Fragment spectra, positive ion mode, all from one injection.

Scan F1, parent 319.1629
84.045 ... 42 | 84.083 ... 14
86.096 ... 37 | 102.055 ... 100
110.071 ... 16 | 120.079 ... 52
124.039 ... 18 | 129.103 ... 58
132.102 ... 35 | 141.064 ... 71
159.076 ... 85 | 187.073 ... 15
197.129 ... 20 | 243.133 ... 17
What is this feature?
Fragments with one fitting formula: 159.076 C6H11N2O3+, 110.071 C5H8N3+, 102.055 C4H8NO2+, 86.096 C5H12N+, 84.045 C4H6NO+. Possible markers: 110.071 (histidine immonium), 86.096 (leucine or isoleucine immonium), 84.045 (glutamate or glutamine fragment). Retention 0.8 min.

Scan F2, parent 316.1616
84.045 ... 55 (C4H6NO+) | 101.071 ... 16 (C4H9N2O+)
123.043 ... 13 (C7H7O2+) | 128.081 ... 9 (C5H10N3O+)
129.065 ... 41 (C5H9N2O2+) | 130.051 ... 8
136.075 ... 41 (C8H10NO+) | 137.045 ... 100 (C5H5N4O+)
143.082 ... 19 (C6H11N2O2+) | 147.043 ... 9 (C9H7O2+)
165.054 ... 24 (C9H9O3+) | 171.076 ... 12 (C7H11N2O3+)
182.080 ... 18 | 240.096 ... 7 (C10H14N3O4+ loss of C2H8N2O)
Which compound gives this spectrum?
[M+H]+ of C12H21N5O5; probably N2-Acetyl-glutaminyl-glutamamide, CC(=O)NC(CCC(N)=O)C(=O)NC(CCC(N)=O)C(N)=O or a near isomer. Likely class: Carboxylic acids and derivatives. Estimated probability 0.74. Retention 0.3 min.
Ranked candidates for C12H21N5O5 [M+H]+: N2-Acetyl-glutaminyl-glutamamide, CC(=O)NC(CCC(N)=O)C(=O)NC(CCC(N)=O)C(N)=O (0.74) | not listed (0.26)

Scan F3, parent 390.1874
84.045 ... 26 (C4H6NO+) | 86.096 ... 55 (C5H12N+)
102.055 ... 36 (C4H8NO2+) | 129.065 ... 11 (C5H9N2O2+)
130.050 ... 24 (C5H8NO3+) | 141.065 ... 12 (C6H9N2O2+)
148.060 ... 55 (C5H10NO4+) | 170.116 ... 14
197.129 ... 60 (C10H17N2O2+) | 198.132 ... 9
215.139 ... 100 (C10H19N2O3+) | 216.141 ... 9
259.091 ... 7 (C10H15N2O6+) | 261.145 ... 15 (C11H21N2O5+)
Which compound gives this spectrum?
[M+H]+ of C16H27N3O8; a weak lead is Glu-Leu-Glu, CC(C)CC(NC(=O)C(N)CCC(=O)O)C(=O)NC(CCC(=O)O)C(=O)O or something close to it. Estimated probability 0.62. Retention 0.5 min.
Ranked candidates for C16H27N3O8 [M+H]+: Glu-Leu-Glu, CC(C)CC(NC(=O)C(N)CCC(=O)O)C(=O)NC(CCC(=O)O)C(=O)O (0.62) | Glu-Ile-Glu, CCC(C)C(NC(=O)C(N)CCC(=O)O)C(=O)NC(CCC(=O)O)C(=O)O (0.04) | not listed (0.34)

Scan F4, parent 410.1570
120.081 ... 92 (C8H10N+) | 121.083 ... 8
130.065 ... 19 (C9H8N+) | 144.081 ... 6 (C10H10N+)
146.062 ... 8 | 148.060 ... 12 (C5H10NO4+)
175.086 ... 25 (C10H11N2O+) | 188.070 ... 16 (C11H10NO2+)
189.075 ... 9 (C8H13O5+) | 190.086 ... 29 (C11H12NO2+)
213.125 ... 7 | 217.094 ... 6
235.108 ... 100 (C12H15N2O3+) | 236.109 ... 13
What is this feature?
[M+H]+ of C18H23N3O8; a weak lead is Asp-Phe-Glu, NC(CC(=O)O)C(=O)NC(Cc1ccccc1)C(=O)NC(CCC(=O)O)C(=O)O or something close to it. Estimated probability 0.58. Retention 1.0 min.
Ranked candidates for C18H23N3O8 [M+H]+: Asp-Phe-Glu, NC(CC(=O)O)C(=O)NC(Cc1ccccc1)C(=O)NC(CCC(=O)O)C(=O)O (0.58) | Phe-Asp-Glu, NC(Cc1ccccc1)C(=O)NC(CC(=O)O)C(=O)NC(CCC(=O)O)C(=O)O (0.08) | not listed (0.34)

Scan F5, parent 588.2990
86.097 ... 17 (C5H12N+) | 133.062 ... 16
201.125 ... 12 (C12H15N3+•) | 202.083 ... 10
211.108 ... 9 (C10H15N2O3+) | 228.135 ... 29
229.119 ... 11 | 230.077 ... 28
326.137 ... 11 (C16H22O7+•) | 343.161 ... 100
344.164 ... 14 | 345.139 ... 10 (C13H21N4O7+)
456.249 ... 9 | 558.015 ... 11
What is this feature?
Likely formula C24H41N7O10 ([M+H]+, ion C24H42N7O10+). Likely class: Carboxylic acids and derivatives. A better scan would help confirm this. Estimated probability 0.91. Retention 1.3 min.

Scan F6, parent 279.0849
96.068 ... 24 | 109.075 ... 67 (C6H9N2+)
118.087 ... 17 (C5H12NO2+) | 124.086 ... 100 (C6H10N3+)
126.102 ... 31 (C6H12N3+) | 132.076 ... 28 (C4H10N3O2+)
153.065 ... 25 | 160.108 ... 9 (C6H14N3O2+)
160.134 ... 19 | 170.092 ... 71 (C7H12N3O2+)
180.114 ... 14 | 197.137 ... 10
224.102 ... 19 (C10H14N3O3+ loss of H2KN) | 241.123 ... 7
What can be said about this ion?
Likely formula C10H16N4O3 ([M+K]+, ion C10H16KN4O3+). This ion alone may not settle the call. Estimated probability 0.70. Retention 0.2 min.

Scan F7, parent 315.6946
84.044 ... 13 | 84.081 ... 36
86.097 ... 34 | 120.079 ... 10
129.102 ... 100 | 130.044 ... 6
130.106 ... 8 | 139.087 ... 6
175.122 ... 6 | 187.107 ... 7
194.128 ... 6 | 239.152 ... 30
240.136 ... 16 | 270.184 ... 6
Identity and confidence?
Fragments with one fitting formula: 86.097 C5H12N+, 84.081 C5H10N+, 84.044 C4H6NO+. Possible markers: 86.097 (leucine or isoleucine immonium), 84.081 (lysine or pipecolate immonium). Retention 1.1 min.

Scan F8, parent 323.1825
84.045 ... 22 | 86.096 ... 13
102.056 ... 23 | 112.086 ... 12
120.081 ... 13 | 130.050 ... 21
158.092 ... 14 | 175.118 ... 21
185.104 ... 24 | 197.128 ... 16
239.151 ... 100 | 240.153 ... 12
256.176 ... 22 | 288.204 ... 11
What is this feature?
Fragments with one fitting formula: 158.092 C6H12N3O2+, 130.050 C5H8NO3+, 120.081 C8H10N+, 112.086 C5H10N3+, 86.096 C5H12N+, 84.045 C4H6NO+. Possible markers: 84.045 (glutamate or glutamine fragment). Retention 1.0 min.

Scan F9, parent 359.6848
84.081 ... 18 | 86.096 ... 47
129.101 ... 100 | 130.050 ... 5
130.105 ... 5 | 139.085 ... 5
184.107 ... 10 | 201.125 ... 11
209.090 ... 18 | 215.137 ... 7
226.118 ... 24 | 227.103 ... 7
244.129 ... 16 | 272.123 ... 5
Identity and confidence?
Fragments with one fitting formula: 86.096 C5H12N+, 84.081 C5H10N+. Possible markers: 86.096 (leucine or isoleucine immonium), 84.081 (lysine or pipecolate immonium). Retention 0.5 min.

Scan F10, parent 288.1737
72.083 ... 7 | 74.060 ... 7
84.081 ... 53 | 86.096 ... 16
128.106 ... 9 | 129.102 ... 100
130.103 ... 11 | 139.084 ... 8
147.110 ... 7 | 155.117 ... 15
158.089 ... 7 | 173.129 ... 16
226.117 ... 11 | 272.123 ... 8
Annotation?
Candidate ion formulas, none certain: C13H26N3O2S+, score 0.10. Fragments with one fitting formula: 129.102 C6H13N2O+, 86.096 C5H12N+, 84.081 C5H10N+, 74.060 C3H8NO+. Possible markers: 86.096 (leucine or isoleucine immonium), 84.081 (lysine or pipecolate immonium). Retention 1.2 min.

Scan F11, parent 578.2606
155.118 ... 10 (C8H15N2O+) | 172.073 ... 24
203.122 ... 17 (C9H19N2OS+) | 207.079 ... 20
221.053 ... 10 | 229.095 ... 9
231.114 ... 11 | 238.084 ... 25 (C11H8N7+)
245.126 ... 10 | 255.109 ... 100 (C10H15N4O4+)
256.093 ... 13 | 273.122 ... 50
354.179 ... 37 | 372.190 ... 10
Identity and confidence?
Likely formula C22H39N7O9S ([M+H]+, ion C22H40N7O9S+). Estimated probability 0.84. Retention 1.1 min.

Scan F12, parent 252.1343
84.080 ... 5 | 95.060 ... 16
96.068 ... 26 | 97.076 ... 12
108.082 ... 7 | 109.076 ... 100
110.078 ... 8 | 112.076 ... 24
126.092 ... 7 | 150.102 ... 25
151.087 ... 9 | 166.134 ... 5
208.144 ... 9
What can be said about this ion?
Candidate ion formulas, none certain: C12H18N3O3+, score 0.40. Fragments with one fitting formula: 150.102 C8H12N3+, 112.076 C6H10NO+, 109.076 C6H9N2+, 97.076 C5H9N2+, 95.060 C5H7N2+. Retention 0.6 min.

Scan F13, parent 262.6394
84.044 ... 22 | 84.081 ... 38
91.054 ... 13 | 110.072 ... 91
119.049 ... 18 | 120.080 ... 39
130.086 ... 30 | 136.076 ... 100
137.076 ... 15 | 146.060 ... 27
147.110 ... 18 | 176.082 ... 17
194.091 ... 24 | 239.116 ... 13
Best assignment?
Unknown. Retention 0.4 min.

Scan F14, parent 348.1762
84.045 ... 5 (C4H6NO+) | 86.097 ... 34 (C5H12N+)
102.055 ... 7 (C4H8NO2+) | 110.073 ... 4
128.109 ... 8 | 129.103 ... 7
130.050 ... 6 (C5H8NO3+) | 148.060 ... 9 (C5H10NO4+)
156.101 ... 9 (C8H14NO2+) | 173.128 ... 100 (C8H17N2O2+)
174.131 ... 7 | 201.122 ... 24 (C9H17N2O3+)
261.144 ... 5 (C11H21N2O5+ loss of C3H5NO2)
What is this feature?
Likely formula C14H25N3O7 ([M+H]+, ion C14H26N3O7+). Estimated probability 0.96. Retention 0.5 min.
Ranked candidates for C14H25N3O7 [M+H]+: Leu-Ser-Glu, CC(C)CC(N)C(=O)NC(CO)C(=O)NC(CCC(=O)O)C(=O)O (0.17) | not listed (0.83)

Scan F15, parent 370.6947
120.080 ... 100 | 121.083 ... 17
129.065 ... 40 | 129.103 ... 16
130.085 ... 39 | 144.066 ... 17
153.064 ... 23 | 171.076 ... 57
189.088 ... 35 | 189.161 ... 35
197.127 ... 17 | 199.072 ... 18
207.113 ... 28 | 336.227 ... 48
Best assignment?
Fragments with one fitting formula: 144.066 C6H10NO3+, 129.065 C5H9N2O2+, 120.080 C8H10N+. Possible markers: 120.080 (phenylalanine immonium). Retention 0.8 min.

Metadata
Source given for the study: food metagenome
Instrument: maXis
Preparation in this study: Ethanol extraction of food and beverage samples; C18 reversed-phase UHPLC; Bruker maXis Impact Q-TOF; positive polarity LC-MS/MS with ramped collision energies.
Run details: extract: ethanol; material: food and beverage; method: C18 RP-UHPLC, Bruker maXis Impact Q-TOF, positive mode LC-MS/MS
Study: Global Foodomics dataset 3500
